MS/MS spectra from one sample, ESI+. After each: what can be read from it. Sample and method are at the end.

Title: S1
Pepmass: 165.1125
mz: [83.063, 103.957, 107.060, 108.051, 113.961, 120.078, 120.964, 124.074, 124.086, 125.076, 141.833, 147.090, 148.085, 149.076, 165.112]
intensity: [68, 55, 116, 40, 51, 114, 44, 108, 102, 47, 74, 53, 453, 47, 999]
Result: Losses from the precursor: NH3 to 148.085. Tentative composition C8H13N4+. A better scan would help confirm this. tR 14.7 min.

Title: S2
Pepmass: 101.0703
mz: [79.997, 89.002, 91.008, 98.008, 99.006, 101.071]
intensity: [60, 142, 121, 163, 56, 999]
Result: Tentative composition C4H9N2O+. A better scan would help confirm this. tR 14.7 min.

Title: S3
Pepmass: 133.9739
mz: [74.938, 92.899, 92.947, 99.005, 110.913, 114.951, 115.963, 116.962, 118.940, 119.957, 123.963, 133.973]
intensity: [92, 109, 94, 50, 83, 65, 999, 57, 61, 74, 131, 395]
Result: Reads as inorganic or metal-containing ion. tR 14.7 min.

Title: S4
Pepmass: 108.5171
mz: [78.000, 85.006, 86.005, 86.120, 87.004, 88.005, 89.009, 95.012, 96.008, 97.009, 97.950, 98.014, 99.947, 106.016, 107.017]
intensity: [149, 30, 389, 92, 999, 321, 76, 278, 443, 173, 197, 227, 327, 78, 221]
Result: No formula scored well. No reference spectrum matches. tR 14.7 min.

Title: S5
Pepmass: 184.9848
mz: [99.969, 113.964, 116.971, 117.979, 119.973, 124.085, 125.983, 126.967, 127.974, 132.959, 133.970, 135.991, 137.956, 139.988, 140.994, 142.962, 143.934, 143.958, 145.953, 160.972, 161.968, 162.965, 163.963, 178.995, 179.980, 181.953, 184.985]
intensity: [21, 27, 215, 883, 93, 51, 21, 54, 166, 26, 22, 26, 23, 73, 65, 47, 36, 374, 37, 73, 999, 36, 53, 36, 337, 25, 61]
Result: Reads as inorganic or metal-containing ion. tR 14.8 min.

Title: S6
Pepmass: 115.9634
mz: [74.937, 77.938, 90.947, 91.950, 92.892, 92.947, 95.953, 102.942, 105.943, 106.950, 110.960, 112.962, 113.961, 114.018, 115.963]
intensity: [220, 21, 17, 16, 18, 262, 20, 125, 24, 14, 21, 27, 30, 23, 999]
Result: Reads as inorganic or metal-containing ion. tR 14.8 min.

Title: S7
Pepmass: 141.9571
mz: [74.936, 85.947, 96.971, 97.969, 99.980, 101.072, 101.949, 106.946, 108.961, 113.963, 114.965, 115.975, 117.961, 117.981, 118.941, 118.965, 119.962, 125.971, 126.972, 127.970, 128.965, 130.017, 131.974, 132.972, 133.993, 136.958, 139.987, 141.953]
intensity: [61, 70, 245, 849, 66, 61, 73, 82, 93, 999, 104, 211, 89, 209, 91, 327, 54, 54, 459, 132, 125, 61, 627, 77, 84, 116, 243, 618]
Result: Reads as inorganic or metal-containing ion. tR 14.8 min.

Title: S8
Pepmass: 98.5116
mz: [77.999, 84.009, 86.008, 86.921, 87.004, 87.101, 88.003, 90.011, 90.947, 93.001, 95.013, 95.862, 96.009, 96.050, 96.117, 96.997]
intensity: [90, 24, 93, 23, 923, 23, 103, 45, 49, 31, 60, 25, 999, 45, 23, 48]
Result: No formula scored well. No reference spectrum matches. tR 14.8 min.

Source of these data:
Mass spectrometer: maXis
Run details: run type: blank
Study: CalTech murine model autism study
Tags: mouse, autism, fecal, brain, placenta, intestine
